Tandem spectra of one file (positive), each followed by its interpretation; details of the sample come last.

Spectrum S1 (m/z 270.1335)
152.0564 999 C4H10NO5+
121.0641 828
153.0404 359
136.0626 276
135.0297 184 C4H7O5+
137.0448 171 C4H9O5+
151.0566 121
110.0347 118
122.0678 101
252.1234 100 C11H19NNaO4+ loss of H2O
150.0554 88 C8H8NO2+
103.0538 82
132.0641 61 C5H10NO3+
123.0446 53 C7H7O2+
93.0684 48
148.0780 46
123.0792 41
Interpretation: Tentative composition C11H21NNaO5+. Another ion of the same compound would help confirm this. Estimated probability 0.54. Eluted at 0.4 min.

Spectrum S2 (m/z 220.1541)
202.1436 999 C10H20NO3+ loss of H2O
146.0805 627 C6H12NO3+ loss of C4H10O
142.1224 218 C8H16NO+ loss of C2H6O3
86.0966 103 C5H12N+
175.0869 102
203.1458 95
184.1337 91 C10H18NO2+ loss of 2 H2O
114.0563 79 C5H8NO2+
84.0798 66 C5H10N+
128.0708 66
85.0311 64
86.0602 55 C4H8NO+
72.0437 51 C3H6NO+
158.1170 48 C8H16NO2+ loss of C2H6O2
152.0508 41
95.0532 40
Interpretation: [M+H]+ of C10H21NO4; best candidate, uncertain: Miglustat, CCCCN1CC(O)C(O)C(O)C1CO. Estimated probability 0.50. Eluted at 0.6 min.
Chance of each structure for C10H21NO4 [M+H]+: Miglustat, CCCCN1CC(O)C(O)C(O)C1CO, p=0.50; CCCCCN1CC(O)C(O)C(O)C1O (in silico), p=0.04; other, p=0.46

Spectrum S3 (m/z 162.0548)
144.0448 999 C9H6NO+ loss of H2O
144.0798 479
162.0566 377 precursor
116.0486 210 C8H6N+ loss of CH2O2
145.0469 177
89.0374 175 C7H5+ loss of C2H3NO2
117.0685 154
117.0603 124
143.0707 122
106.0648 62 C7H8N+ loss of C2O2
113.9617 56
103.0541 54 C8H7+ loss of CHNO2
Interpretation: Ion C9H8NO2+, likely [M+H]+ of C9H7NO2; structure open. A better scan would help confirm this. Estimated probability 0.89. Eluted at 1.4 min.
Chance of each structure for C9H7NO2 [M+H]+: 2,8-Quinolinediol, O=c1ccc2cccc(O)c2[nH]1, p=0.06; quinoline-2,6-diol, Oc1ccc2nc(O)ccc2c1, p=0.06; 2,4-Quinolinediol, Oc1cc(O)c2ccccc2n1, p=0.05; 1,5-isoquinolinediol, O=c1[nH]ccc2c(O)cccc12, p=0.04; 7-hydroxy-1H-quinolin-2-one, O=c1ccc2ccc(O)cc2[nH]1, p=0.03; other, p=0.76

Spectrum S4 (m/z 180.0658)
105.0342 999 C7H5O+ loss of C2H5NO2
77.0389 153 C6H5+
106.0376 108
95.0494 89 C6H7O+ loss of C3H3NO2
97.9668 87
123.0815 65
113.9629 57
131.9732 48
Interpretation: Ion formula C9H10NO3+; adduct and structure open. A better scan would help confirm this. Estimated probability 0.93. Eluted at 1.6 min.

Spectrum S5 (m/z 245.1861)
86.0961 999 C5H12N+
103.0548 197 C8H7+
102.0900 120 C5H12NO+
84.0809 115 C5H10N+
107.0496 106 C7H7O+
105.0689 90 C8H9+
69.0722 85
96.0451 73 C5H6NO+
107.0840 71 C8H11+
109.1001 66 C8H13+
147.0255 64
181.0504 63
133.1011 62 C10H13+
170.0584 59
182.1496 56
157.0642 55
123.1158 54 C9H15+
202.0316 53
123.0449 52 C7H7O2+
119.0881 51
156.0250 51
121.1036 50
183.0884 49
Interpretation: Ion C12H25N2O3+, likely [M+H]+ of C12H24N2O3; structure open. Estimated probability 0.76. Eluted at 2.6 min.
Chance of each structure for C12H24N2O3 [M+H]+: Leucylleucine, CC(C)CC(N)C(=O)NC(CC(C)C)C(=O)O, p=0.11; H-Leu-Ile-OH, CCC(C)C(NC(=O)C(N)CC(C)C)C(=O)O, p=0.05; other, p=0.84

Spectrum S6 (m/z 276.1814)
216.1597 999 C11H22NO3+ loss of C2H4O2
198.1494 287 C11H20NO2+ loss of C2H6O3
210.1501 243 C12H20NO2+ loss of CH6O3
217.1636 116
84.0807 108 C5H10N+
228.1551 94
105.0701 91 C8H9+
110.9768 72
211.1524 71
174.1268 70 C12H16N+
100.0771 66 C5H10NO+
180.1367 56 C11H18NO+ loss of C2H8O4
147.0531 54
136.9293 53
213.0591 53
107.0499 51 C7H7O+
137.0757 48
274.2046 47
229.1695 45
276.1781 45 precursor
242.0857 45
163.0741 44 C10H11O2+
218.0821 44
139.0395 44 C7H7O3+
97.0266 43 C5H5O2+
149.0594 43 C9H9O2+
119.0496 42 C8H7O+
150.1306 42
Interpretation: Tentative composition C13H26NO5+. Estimated probability 0.57. Eluted at 2.7 min.

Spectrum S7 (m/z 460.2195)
260.1136 999 C11H18NO6+
202.1068 793 C9H16NO4+
460.2184 322 precursor
123.1161 292 C9H15+
145.0497 176 C6H9O4+
203.0580 172
261.1148 120
227.0779 103 C7H15O8+
147.0429 99 C9H7O2+
86.0951 90 C5H12N+
81.0701 87 C6H9+
164.1017 86
102.0928 73 C5H12NO+
185.0559 72
161.0595 70 C10H9O2+
242.1126 69
246.1177 67
156.0765 66
203.1111 66
411.2184 66
130.0836 64
136.0779 64
327.1344 64
285.1350 63 C14H21O6+
149.1204 59
397.1109 59
361.1537 57
444.2510 57
108.0436 56 C6H6NO+
115.0540 56 C9H7+
211.1039 56
219.0762 56
377.1086 56
109.1010 55 C8H13+
Interpretation: Tentative composition C21H34NO10+. Estimated probability 0.58. Eluted at 2.8 min.
Chance of each structure for C21H33NO10 [M+H]+: CC1(C)CC(OC(=O)CCC(=O)O)CC(C)(C)N1CCOC(=O)CCC(=O)OCC(=O)O (in silico), p=0.11; other, p=0.89

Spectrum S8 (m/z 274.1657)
219.1497 999
210.1503 622 C12H20NO2+ loss of CH2O2 + H2O
255.1721 593
182.1539 477 C11H20NO+ loss of C2H4O4
237.1603 452
150.1277 388 C10H16N+
194.1212 352
193.1271 318
211.1427 300
191.1536 282
147.1187 278 C11H15+
184.1331 245 C10H18NO2+ loss of C3H6O3
166.1227 240 C10H16NO+
81.0691 220 C6H9+
192.1355 220
91.0550 192 C7H7+
138.1295 161 C9H16N+
220.1455 153
149.0958 150 C10H13O+
133.1012 145 C10H13+
200.1656 141 C11H22NO2+ loss of C2H2O3
107.0863 138 C8H11+
183.1579 133
95.0855 126 C7H11+
175.1087 117
256.1759 116
123.1180 113 C9H15+
105.0709 108 C8H9+
121.1016 106 C9H13+
119.0839 104 C9H11+
93.0711 103 C7H9+
147.0836 98
226.1463 87 C12H20NO3+ loss of CH4O2
209.1057 86
79.0541 85 C6H7+
212.0631 84
Interpretation: Ion C13H24NO5+, likely [M+H]+ of C13H23NO5; structure open. A better scan would help confirm this. Estimated probability 0.76. Eluted at 2.8 min.

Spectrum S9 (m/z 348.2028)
288.1823 999 C14H26NO5+ loss of C2H4O2
149.0965 523 C10H13O+
98.0607 499 C5H8NO+
138.0552 475 C7H8NO2+
270.1695 412 C14H24NO4+ loss of C2H6O3
184.1348 348 C10H18NO2+
252.1601 332 C14H22NO3+ loss of C2H8O4
294.1699 315 C16H24NO4+ loss of 3 H2O
86.0608 286 C4H8NO+
163.1122 265 C11H15O+
174.0793 238
166.1235 237 C10H16NO+
312.1778 230 C16H26NO5+ loss of 2 H2O
331.1335 193
87.0455 179 C4H7O2+
226.0880 176
182.1537 161 C11H20NO+
208.1326 158
121.1021 147 C9H13+
191.1088 146 C12H15O2+
253.1642 146
123.0447 145 C7H7O2+
269.0854 145
226.1458 143 C12H20NO3+
319.1344 141
164.0717 136 C9H10NO2+
227.0846 136
124.0764 131 C7H10NO+
289.1834 115
154.0858 109 C8H12NO2+
286.2047 109 C15H28NO4+ loss of CH2O3
166.0885 108 C9H12NO2+
346.2231 108
227.1262 107 C12H19O4+
112.0742 104 C6H10NO+
313.1212 100
Interpretation: Tentative composition C16H30NO7+. A better scan would help confirm this. Estimated probability 0.72. Eluted at 2.9 min.

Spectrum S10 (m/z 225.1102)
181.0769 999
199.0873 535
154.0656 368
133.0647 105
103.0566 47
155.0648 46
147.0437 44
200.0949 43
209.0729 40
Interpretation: Tentative composition C12H17O4+. A better scan would help confirm this. Much of the strong signal is not assigned to this ion. Eluted at 2.9 min.

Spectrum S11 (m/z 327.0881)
263.0716 999 C17H11O3+ loss of CH2O2 + H2O
281.0834 216 C17H13O4+ loss of CH2O2
264.0766 194
235.0762 138 C16H11O2+ loss of C2H4O4
253.0875 111 C16H13O3+ loss of C2H2O3
211.0777 93 C14H11O2+
207.0805 74 C15H11O+
123.0451 74 C7H7O2+
219.0813 70 C16H11O+
291.0660 64 C18H11O4+ loss of 2 H2O
279.0672 58 C17H11O4+ loss of CH4O2
309.0779 57 C18H13O5+ loss of H2O
265.0840 45 C17H13O3+ loss of CH2O3
Interpretation: Ion C18H15O6+, likely [M+H]+ of C18H14O6; structure open. Estimated probability 0.85. Eluted at 3.0 min.

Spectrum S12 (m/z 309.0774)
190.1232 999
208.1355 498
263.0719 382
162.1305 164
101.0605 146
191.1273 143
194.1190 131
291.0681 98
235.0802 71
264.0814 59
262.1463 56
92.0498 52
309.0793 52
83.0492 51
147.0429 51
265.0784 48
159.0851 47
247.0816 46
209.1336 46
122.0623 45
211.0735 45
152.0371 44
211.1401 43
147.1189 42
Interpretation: Tentative composition C18H13O5+. A better scan would help confirm this. Much of the strong signal is not assigned to this ion. Eluted at 3.0 min.

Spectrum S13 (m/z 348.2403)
330.2286 999 C17H32NO5+ loss of H2O
348.2397 807 precursor
160.0985 661 C7H14NO3+
118.0871 657 C5H12NO2+
247.0786 308
114.0915 262 C6H12NO+
174.1124 257 C8H16NO3+
312.2184 254 C17H30NO4+ loss of 2 H2O
100.0756 235 C5H10NO+
265.0865 224
212.1631 166 C12H22NO2+
257.0820 162
328.2174 153
239.0693 142
138.0920 134 C8H12NO+
331.2340 133
346.2031 132
156.1002 120
275.1060 120
101.0615 119 C5H9O2+
123.0459 118 C7H7O2+
109.0649 111 C7H9O+
182.1566 107
194.1532 106
161.1014 105
237.0897 100
177.1278 99 C12H17O+
300.2117 99
282.2072 96 C16H28NO3+ loss of CH6O3
83.0501 93 C5H7O+
95.0865 93 C7H11+
269.0943 93
266.0898 92
199.0804 91
225.0549 90
317.1209 87
Interpretation: Tentative composition C17H34NO6+. A better scan would help confirm this. Estimated probability 0.73. Eluted at 3.1 min.

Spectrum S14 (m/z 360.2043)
128.0712 999 C6H10NO2+
156.0664 275 C7H10NO3+
174.0766 188 C7H12NO4+
129.0741 63
101.0600 53 C5H9O2+
126.0915 44 C7H12NO+
201.1247 42
Interpretation: Ion C17H30NO7+, likely [M+H]+ of C17H29NO7; structure open. Likely class: Carboxylic acids and derivatives. Estimated probability 0.88. Eluted at 3.1 min.

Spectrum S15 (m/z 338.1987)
220.1343 999 C13H18NO2+
338.1978 757 precursor
238.1454 504 C13H20NO3+
322.2039 305
304.1960 210
150.0921 134 C9H12NO+
136.0775 129 C8H10NO+
221.1390 129
152.0705 120 C8H10NO2+
192.1409 116
101.0598 99 C5H9O2+
134.0585 97 C8H8NO+
320.1819 97
274.1815 95 C17H24NO2+ loss of CH2O2 + H2O
168.1035 92 C9H14NO2+
83.0502 90 C5H7O+
135.0830 82
145.1025 79 C11H13+
292.1932 76 C17H26NO3+ loss of CH2O2
336.2187 76
137.0495 71
336.1862 70
162.0959 67
166.0865 66 C9H12NO2+
93.0703 64 C7H9+
290.1789 64 C17H24NO3+ loss of CH4O2
120.0831 61
202.1251 61 C13H16NO+
302.1744 61 C18H24NO3+ loss of 2 H2O
95.0882 58
149.0961 57 C10H13O+
218.1560 57 C14H20NO+
159.0834 57
319.1555 56
304.1627 55
239.1513 53
Interpretation: Ion C18H28NO5+, likely [M+H]+ of C18H27NO5; structure open. A better scan would help confirm this. Estimated probability 0.77. Eluted at 3.4 min.

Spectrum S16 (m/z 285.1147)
225.0927 999 C15H13O2+ loss of C2H4O2
107.0501 456 C7H7O+
210.0681 436
179.0869 340 C14H11+
207.0828 260 C15H11O+ loss of C2H6O3
145.0639 183 C10H9O+
117.0720 151
223.0756 146 C15H11O2+ loss of C2H6O2
178.0773 140
249.0929 136 C17H13O2+ loss of 2 H2O
180.0896 124
226.0973 122
131.0502 115 C9H7O+
197.0989 111
267.1002 100 C17H15O3+ loss of H2O
182.0730 99
239.1085 92 C16H15O2+ loss of CH2O2
123.0432 89 C7H7O2+
211.0751 83 C14H11O2+ loss of C3H6O2
195.0813 77 C14H11O+ loss of C3H6O3
181.0666 76 C13H9O+
221.0983 72 C16H13O+ loss of CH2O2 + H2O
141.0706 67 C11H9+
133.0647 65 C9H9O+
121.0292 61 C7H5O2+
84.0797 59
167.0848 57 C13H11+
231.0806 57 C17H11O+ loss of 3 H2O
93.0708 56 C7H9+
173.0602 56 C11H9O2+
147.0437 54 C9H7O2+
189.0746 53
108.0547 50
212.0754 49
224.0838 49
79.0575 49
Interpretation: Ion C17H17O4+, likely [M+H]+ of C17H16O4; structure open. Estimated probability 0.74. Eluted at 3.4 min.

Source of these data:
Species: Ceratotherium simum simum
MS platform: maXis
Preparation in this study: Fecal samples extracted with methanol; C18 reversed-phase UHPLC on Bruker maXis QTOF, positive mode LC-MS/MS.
Extract: methanol
Method: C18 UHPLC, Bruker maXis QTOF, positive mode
Material: feces
Title: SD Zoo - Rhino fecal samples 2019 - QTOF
Keywords: rhino, transition, fecal metabolome
